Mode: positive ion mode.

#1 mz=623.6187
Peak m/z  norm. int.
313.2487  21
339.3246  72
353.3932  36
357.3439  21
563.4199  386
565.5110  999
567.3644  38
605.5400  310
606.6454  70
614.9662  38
Likely inorganic or metal-containing ion. This scan alone may not settle the call. Estimated probability 0.78. RT = 22.8 min

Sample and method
Mass spectrometer: LTQ Velos ETD
Run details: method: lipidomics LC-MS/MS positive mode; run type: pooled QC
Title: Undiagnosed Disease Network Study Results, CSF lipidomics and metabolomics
